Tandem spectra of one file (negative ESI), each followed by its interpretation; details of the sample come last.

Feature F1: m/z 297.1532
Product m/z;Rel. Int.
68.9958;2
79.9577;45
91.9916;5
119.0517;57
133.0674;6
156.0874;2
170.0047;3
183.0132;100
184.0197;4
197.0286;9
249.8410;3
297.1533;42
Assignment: Tentatively 4-decan-3-ylbenzenesulfonic acid, CCCCCCCC(CC)c1ccc(S(=O)(=O)O)cc1 or a related isomer (C16H26O3S, [M-H]-). Likely class: Benzene and substituted derivatives. tR 1.0 min. Collision energy 53.
Peaks:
- 183.0132 = C8H7O3S- (loss of C8H18)
- 197.0286 = C9H9O3S- (loss of C7H16)
- 297.1533 = C16H25O3S- precursor
Structure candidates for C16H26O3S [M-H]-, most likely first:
- 4-decan-3-ylbenzenesulfonic acid, CCCCCCCC(CC)c1ccc(S(=O)(=O)O)cc1, p=0.26
- 4-decan-5-ylbenzenesulfonic acid, CCCCCC(CCCC)c1ccc(S(=O)(=O)O)cc1, p=0.13
- C10-LAS, CCCCCCC(CCC)c1ccc(S(=O)(=O)O)cc1, p=0.10
- 4-decan-2-ylbenzenesulfonic acid, CCCCCCCCC(C)c1ccc(S(=O)(=O)O)cc1, p=0.09
- something else, p=0.42

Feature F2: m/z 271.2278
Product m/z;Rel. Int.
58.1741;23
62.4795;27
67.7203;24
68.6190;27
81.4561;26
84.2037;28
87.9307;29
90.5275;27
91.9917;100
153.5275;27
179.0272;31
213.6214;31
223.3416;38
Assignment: Tentative composition C16H31O3-. Some main peaks are unassigned, so the spectrum may be mixed. The spectrum may be mixed. tR 1.0 min. Collision energy 53.

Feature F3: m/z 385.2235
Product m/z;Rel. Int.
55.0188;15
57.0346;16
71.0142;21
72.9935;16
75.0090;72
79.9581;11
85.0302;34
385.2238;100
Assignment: Tentative composition C20H33O7-. tR 1.0 min. Collision energy 53.
Peaks:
- 55.0188 = C3H3O-
- 57.0346 = C3H5O-
- 71.0142 = C3H3O2-
- 72.9935 = C2HO3-
- 75.0090 = C2H3O3-
- 85.0302 = C4H5O2-
- 385.2238 = C20H33O7- precursor

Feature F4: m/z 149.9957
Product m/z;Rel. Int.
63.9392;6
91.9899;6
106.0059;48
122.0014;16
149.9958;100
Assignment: Tentative composition C3H5NO4P-. tR 1.1 min. Collision energy 53.
Peaks:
- 122.0014 = C2H5NO3P- (loss of CO)
- 149.9958 = C3H5NO4P- precursor

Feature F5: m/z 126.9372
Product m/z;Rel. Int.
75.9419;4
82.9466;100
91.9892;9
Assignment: Reads as inorganic or metal-containing ion. This scan alone may not settle the call. tR 1.1 min. Collision energy 53.

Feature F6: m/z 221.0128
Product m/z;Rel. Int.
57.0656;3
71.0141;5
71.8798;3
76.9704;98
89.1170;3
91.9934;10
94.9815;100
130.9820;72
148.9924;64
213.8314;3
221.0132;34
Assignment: Reads as inorganic or metal-containing ion. tR 1.1 min. Collision energy 53.

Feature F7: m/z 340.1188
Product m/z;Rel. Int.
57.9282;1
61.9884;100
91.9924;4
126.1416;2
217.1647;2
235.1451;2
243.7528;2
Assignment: Formula candidates: C19H18NO5- (score 0.85, explains 60%); C11H22N3O7S- (score 0.13, explains 71%). tR 1.1 min. Collision energy 53.

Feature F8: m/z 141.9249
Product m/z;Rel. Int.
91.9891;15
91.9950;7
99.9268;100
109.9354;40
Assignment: Reads as inorganic or metal-containing ion. This scan alone may not settle the call. tR 1.2 min. Collision energy 53.

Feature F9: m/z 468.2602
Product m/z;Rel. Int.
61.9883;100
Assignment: Tentative composition C24H38NO8-. This scan alone may not settle the call. tR 1.2 min. Collision energy 53.

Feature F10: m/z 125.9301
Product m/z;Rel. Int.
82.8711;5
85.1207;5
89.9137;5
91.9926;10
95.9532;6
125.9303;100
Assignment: Reads as inorganic or metal-containing ion. This scan alone may not settle the call. tR 1.2 min. Collision energy 53.

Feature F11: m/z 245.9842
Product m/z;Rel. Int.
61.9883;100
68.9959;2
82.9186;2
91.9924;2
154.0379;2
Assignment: Formula candidates: C4H9NO7PS- (score 0.22, explains 65%). tR 1.3 min. Collision energy 53.

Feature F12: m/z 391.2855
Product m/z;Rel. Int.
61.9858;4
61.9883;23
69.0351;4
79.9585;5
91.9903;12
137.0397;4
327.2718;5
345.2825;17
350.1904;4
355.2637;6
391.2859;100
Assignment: Ion formula C24H39O4-; adduct and structure open. This scan alone may not settle the call. tR 1.3 min. Collision energy 53.

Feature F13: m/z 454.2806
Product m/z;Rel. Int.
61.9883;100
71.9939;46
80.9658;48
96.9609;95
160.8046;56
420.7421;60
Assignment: Tentative composition C24H40NO7-. This scan alone may not settle the call. Some main peaks are unassigned, so the spectrum may be mixed. tR 1.3 min. Collision energy 53.

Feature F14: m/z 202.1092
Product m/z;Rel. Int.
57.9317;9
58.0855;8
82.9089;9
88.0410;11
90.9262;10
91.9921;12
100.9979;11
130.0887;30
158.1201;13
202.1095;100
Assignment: Tentative composition C9H16NO4-. This scan alone may not settle the call. tR 1.4 min. Collision energy 53.

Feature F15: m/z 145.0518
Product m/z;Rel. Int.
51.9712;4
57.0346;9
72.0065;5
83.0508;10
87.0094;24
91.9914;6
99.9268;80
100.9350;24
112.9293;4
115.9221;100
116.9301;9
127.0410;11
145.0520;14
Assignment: Small ions: 57.0346 C3H5O-. The spectrum may be mixed. tR 1.4 min. Collision energy 53.

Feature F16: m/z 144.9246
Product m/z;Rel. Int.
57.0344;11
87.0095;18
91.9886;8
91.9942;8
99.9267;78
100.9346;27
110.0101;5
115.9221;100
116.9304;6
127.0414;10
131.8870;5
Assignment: Reads as inorganic or metal-containing ion. The spectrum may be mixed. tR 1.4 min. Collision energy 53.

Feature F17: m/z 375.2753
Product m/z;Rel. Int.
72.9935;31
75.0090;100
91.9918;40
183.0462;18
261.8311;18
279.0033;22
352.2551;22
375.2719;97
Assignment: Small ions: 75.0090 C2H3O3-, 72.9935 C2HO3-. tR 1.4 min. Collision energy 53.

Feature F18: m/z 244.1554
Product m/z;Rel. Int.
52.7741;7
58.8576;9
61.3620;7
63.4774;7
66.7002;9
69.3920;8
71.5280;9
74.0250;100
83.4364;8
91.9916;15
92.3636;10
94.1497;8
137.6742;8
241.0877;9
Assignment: Ion C12H22NO4-, likely [M-H]- of C12H23NO4; structure open. Likely class: Carboxylic acids and derivatives. tR 1.4 min. Collision energy 53.
Peaks:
- 74.0250 = C2H4NO2- (loss of C10H18O2)

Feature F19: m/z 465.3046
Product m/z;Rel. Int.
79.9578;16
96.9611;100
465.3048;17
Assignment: [M-H]- of C27H46O4S; probably cholesterol sulfate, CC(C)CCCC(C)C1CCC2C3CC=C4CC(OS(=O)(=O)O)CCC4(C)C3CCC12C or a near isomer. Likely class: Steroids and steroid derivatives. This scan alone may not settle the call. tR 1.5 min. Collision energy 53.
Peaks:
- 96.9611 = HO4S-
- 465.3048 = C27H45O4S- precursor
Structure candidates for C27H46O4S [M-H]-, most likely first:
- cholesterol sulfate, CC(C)CCCC(C)C1CCC2C3CC=C4CC(OS(=O)(=O)O)CCC4(C)C3CCC12C, p=0.42
- something else, p=0.58

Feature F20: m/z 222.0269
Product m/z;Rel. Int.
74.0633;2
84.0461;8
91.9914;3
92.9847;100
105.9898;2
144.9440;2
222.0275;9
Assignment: Ion C7H12NO3S2-, likely [M-H]- of C7H13NO3S2; structure open. Likely class: Carboxylic acids and derivatives. tR 1.5 min. Collision energy 53.
Peaks:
- 84.0461 = C4H6NO- (loss of C3H6O2S2)
- 92.9847 = C2H5S2- (loss of C5H7NO3)
- 222.0275 = C7H12NO3S2- precursor
Structure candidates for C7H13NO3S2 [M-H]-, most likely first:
- 2-acetamido-3-(methylsulfanylmethylsulfanyl)propanoic acid, CSCSCC(NC(C)=O)C(=O)O, p=0.48
- CCSSCC(NC(C)=O)C(=O)O (in silico), p=0.03
- something else, p=0.49

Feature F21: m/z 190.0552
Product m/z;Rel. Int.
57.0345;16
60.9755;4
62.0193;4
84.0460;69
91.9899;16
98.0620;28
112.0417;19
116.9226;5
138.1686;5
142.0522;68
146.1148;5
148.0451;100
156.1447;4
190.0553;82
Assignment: Losses from the precursor: C2H2O to 148.0451, CH4S to 142.0522. Small ions: 84.0460 C4H6NO-, 57.0345 C3H5O-. tR 1.5 min. Collision energy 53.

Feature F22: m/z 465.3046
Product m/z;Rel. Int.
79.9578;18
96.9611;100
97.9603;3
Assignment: [M-H]- of C27H46O4S; probably cholesterol sulfate, CC(C)CCCC(C)C1CCC2C3CC=C4CC(OS(=O)(=O)O)CCC4(C)C3CCC12C or a near isomer. Likely class: Steroids and steroid derivatives. This scan alone may not settle the call. tR 1.5 min. Collision energy 53.
Peaks:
- 96.9611 = HO4S-
Structure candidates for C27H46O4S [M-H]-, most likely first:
- cholesterol sulfate, CC(C)CCCC(C)C1CCC2C3CC=C4CC(OS(=O)(=O)O)CCC4(C)C3CCC12C, p=0.46
- something else, p=0.54

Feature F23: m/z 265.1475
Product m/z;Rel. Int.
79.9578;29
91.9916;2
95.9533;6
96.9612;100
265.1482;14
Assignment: Tentative composition C12H25O4S-. Likely class: Organic sulfuric acids and derivatives. This scan alone may not settle the call. tR 1.5 min. Collision energy 53.
Peaks:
- 96.9612 = HO4S- (loss of C12H24)
- 265.1482 = C12H25O4S- precursor
Structure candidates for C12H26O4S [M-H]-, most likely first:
- Dodecyl sulfate, CCCCCCCCCCCCOS(=O)(=O)O, p=0.19
- something else, p=0.81

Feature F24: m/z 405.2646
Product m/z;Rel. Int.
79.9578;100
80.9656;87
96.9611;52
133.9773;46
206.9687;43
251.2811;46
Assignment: Tentative composition C24H37O5-. Some main peaks are unassigned, so the spectrum may be mixed. tR 1.5 min. Collision energy 53.

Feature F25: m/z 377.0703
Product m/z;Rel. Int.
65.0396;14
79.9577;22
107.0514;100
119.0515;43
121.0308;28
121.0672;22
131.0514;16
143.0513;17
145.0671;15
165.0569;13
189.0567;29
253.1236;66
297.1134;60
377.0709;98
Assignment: Ion C18H17O7S-, likely [M-H]- of C18H18O7S; structure open. tR 1.5 min. Collision energy 53.

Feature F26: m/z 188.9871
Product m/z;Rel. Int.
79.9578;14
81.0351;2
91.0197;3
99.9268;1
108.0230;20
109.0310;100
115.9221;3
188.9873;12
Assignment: Ion C6H5O5S-, likely [M-H]- of C6H6O5S; structure open. tR 1.5 min. Collision energy 53.

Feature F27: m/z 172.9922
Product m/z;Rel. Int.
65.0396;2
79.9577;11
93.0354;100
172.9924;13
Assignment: Ion C6H5O4S-, likely [M-H]- of C6H6O4S; structure open. tR 1.5 min. Collision energy 53.
Peaks:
- 93.0354 = C6H5O- (loss of SO3)
- 172.9924 = C6H5O4S- precursor
Structure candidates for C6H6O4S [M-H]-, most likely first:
- O-phenolsulfonic acid, O=S(=O)(O)c1ccccc1O, p=0.20
- Phenylsulfate, O=S(=O)(O)Oc1ccccc1, p=0.18
- Phenolsulfonic acid, O=S(=O)(O)c1ccc(O)cc1, p=0.09
- m-Phenolsulfonic acid, O=S(=O)(O)c1cccc(O)c1, p=0.09
- 4-oxocyclohexa-1,5-diene-1-sulfonic acid, O=C1C=CC(S(=O)(=O)O)=CC1, p=0.08
- something else, p=0.36

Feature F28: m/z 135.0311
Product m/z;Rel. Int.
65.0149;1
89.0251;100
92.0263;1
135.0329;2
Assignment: Tentative composition C5H3N4O-. This spectrum alone may not be enough to confirm it. tR 1.6 min. Collision energy 53.

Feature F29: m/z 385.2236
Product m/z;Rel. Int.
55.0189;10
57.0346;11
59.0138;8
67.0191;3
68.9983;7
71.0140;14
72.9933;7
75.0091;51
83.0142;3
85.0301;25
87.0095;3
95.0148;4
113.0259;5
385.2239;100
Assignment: Tentative composition C20H33O7-. tR 1.6 min. Collision energy 53.
Peaks:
- 55.0189 = C3H3O-
- 57.0346 = C3H5O-
- 59.0138 = C2H3O2-
- 67.0191 = C4H3O-
- 68.9983 = C3HO2-
- 71.0140 = C3H3O2-
- 72.9933 = C2HO3-
- 75.0091 = C2H3O3-
- 83.0142 = C4H3O2-
- 85.0301 = C4H5O2-
- 87.0095 = C3H3O3-
- 95.0148 = C5H3O2-
- 385.2239 = C20H33O7- precursor

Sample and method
Acquired on: Thermo Q Exactive Orbitrap
Run type: pooled QC
This injection: treatment group: Quality Control; chromatography: HILIC; Merck SeQuant ZIC-HILIC (150 x 2.1 mm, 5 µm); sample source: Quality Control; material: Duodenum
Title: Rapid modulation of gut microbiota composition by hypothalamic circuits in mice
